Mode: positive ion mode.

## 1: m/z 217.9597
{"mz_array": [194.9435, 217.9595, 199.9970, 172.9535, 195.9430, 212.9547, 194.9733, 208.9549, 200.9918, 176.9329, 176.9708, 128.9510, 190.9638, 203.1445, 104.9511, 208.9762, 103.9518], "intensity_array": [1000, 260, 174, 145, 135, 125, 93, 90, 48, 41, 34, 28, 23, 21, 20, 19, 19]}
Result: Reads as inorganic or metal-containing ion. tR 14.1 min.

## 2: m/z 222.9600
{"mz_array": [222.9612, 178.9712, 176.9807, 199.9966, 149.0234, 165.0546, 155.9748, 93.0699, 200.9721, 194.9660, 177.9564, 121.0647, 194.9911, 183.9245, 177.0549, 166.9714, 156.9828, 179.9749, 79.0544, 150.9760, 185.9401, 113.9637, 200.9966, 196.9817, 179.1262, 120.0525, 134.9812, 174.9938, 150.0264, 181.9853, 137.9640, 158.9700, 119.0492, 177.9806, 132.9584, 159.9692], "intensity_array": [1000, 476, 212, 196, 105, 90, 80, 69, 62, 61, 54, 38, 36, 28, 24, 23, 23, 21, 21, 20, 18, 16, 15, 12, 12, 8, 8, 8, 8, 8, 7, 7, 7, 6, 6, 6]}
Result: Reads as inorganic or metal-containing ion. tR 14.1 min.

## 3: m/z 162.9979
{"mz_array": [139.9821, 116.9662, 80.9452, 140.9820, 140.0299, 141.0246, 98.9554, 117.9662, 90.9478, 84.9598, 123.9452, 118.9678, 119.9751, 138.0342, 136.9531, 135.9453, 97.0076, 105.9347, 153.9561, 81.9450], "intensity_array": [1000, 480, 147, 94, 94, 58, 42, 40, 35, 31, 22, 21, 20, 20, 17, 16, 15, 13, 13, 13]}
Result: Reads as inorganic or metal-containing ion. tR 14.1 min.

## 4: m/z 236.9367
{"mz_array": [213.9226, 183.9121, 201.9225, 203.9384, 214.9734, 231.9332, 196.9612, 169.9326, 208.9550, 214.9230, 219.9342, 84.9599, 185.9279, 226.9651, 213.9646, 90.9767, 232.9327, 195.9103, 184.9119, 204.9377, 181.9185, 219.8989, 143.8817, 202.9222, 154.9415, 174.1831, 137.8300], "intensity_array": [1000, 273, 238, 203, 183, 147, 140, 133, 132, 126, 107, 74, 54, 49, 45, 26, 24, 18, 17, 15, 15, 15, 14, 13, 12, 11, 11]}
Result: Reads as inorganic or metal-containing ion. tR 14.1 min.

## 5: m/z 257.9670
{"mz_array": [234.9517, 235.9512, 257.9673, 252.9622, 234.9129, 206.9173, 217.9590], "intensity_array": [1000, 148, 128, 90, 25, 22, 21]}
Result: Reads as inorganic or metal-containing ion. tR 14.1 min.

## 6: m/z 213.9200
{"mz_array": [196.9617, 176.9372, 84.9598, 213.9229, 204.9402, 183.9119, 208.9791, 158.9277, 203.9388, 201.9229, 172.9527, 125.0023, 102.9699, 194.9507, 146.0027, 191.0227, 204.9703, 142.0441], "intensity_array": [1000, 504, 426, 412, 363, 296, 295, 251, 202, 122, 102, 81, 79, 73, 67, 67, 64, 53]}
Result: Reads as inorganic or metal-containing ion. tR 14.1 min.

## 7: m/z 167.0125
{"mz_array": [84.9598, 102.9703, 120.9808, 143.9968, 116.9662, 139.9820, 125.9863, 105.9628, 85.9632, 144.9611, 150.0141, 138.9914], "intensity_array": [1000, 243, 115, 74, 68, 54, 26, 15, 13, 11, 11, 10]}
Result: Reads as inorganic or metal-containing ion. tR 14.1 min.

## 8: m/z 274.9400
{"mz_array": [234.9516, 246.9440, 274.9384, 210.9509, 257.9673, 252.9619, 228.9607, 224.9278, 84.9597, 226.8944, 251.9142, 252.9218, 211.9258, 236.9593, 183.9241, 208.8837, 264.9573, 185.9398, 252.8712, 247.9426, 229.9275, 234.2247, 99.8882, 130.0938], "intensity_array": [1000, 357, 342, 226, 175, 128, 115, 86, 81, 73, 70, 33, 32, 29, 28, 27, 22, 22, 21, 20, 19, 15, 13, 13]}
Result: Reads as inorganic or metal-containing ion. tR 14.1 min.

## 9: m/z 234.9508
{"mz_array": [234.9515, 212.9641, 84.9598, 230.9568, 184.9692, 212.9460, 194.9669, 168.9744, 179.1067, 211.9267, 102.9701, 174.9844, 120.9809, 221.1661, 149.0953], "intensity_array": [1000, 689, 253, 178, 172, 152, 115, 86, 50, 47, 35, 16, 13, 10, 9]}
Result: Reads as inorganic or metal-containing ion. tR 14.1 min.

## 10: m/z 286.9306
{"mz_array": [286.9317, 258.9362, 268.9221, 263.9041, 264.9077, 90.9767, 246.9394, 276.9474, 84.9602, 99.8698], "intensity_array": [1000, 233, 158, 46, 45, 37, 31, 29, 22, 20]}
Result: Reads as inorganic or metal-containing ion. tR 14.1 min.

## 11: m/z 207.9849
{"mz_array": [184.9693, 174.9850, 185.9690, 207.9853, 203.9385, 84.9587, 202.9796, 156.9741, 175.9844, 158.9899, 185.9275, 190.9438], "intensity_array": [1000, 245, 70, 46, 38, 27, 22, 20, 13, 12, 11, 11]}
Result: Reads as inorganic or metal-containing ion. tR 14.2 min.

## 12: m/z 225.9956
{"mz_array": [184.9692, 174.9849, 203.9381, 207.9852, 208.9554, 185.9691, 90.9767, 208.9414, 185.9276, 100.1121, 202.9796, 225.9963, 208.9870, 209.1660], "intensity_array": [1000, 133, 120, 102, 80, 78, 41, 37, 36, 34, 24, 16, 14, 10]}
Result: Reads as inorganic or metal-containing ion. tR 14.2 min.

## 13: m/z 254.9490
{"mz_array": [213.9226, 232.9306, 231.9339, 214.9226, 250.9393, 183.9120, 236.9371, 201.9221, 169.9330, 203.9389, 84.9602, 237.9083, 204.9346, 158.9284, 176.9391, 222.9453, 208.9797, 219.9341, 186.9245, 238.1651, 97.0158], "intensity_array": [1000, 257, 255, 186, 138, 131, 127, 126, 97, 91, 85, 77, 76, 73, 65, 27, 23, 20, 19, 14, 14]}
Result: Reads as inorganic or metal-containing ion. tR 14.2 min.

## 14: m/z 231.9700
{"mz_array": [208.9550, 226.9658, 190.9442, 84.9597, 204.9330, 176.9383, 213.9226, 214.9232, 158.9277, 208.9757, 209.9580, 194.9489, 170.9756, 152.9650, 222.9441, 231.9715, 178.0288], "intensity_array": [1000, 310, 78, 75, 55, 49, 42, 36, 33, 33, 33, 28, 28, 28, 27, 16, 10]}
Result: Reads as inorganic or metal-containing ion. tR 14.2 min.

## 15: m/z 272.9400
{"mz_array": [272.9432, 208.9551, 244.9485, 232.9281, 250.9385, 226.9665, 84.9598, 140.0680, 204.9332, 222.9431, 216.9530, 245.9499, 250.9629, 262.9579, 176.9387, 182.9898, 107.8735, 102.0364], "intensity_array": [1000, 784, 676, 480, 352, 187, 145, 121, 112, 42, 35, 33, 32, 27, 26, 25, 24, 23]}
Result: Reads as inorganic or metal-containing ion. tR 14.2 min.

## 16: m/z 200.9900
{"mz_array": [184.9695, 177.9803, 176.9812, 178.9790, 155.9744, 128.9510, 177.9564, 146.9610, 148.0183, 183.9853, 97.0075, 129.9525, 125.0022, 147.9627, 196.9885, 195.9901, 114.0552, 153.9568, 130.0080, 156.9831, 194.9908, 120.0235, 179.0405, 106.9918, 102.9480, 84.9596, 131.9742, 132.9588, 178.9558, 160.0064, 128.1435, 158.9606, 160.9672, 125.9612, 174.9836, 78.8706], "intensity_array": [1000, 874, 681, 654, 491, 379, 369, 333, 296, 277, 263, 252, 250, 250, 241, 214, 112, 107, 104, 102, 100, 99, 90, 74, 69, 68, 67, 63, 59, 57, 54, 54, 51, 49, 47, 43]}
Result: Reads as inorganic or metal-containing ion. tR 14.2 min.

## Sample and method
Source given for the study: environmental samples
MS platform: Q Exactive
Preparation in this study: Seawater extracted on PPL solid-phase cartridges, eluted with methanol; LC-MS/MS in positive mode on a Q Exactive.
Material: seawater dissolved organic matter
Method: positive mode
Extract: PPL solid-phase extraction
Title: Marine DOM Hawaii K-Bay Survey
Tags: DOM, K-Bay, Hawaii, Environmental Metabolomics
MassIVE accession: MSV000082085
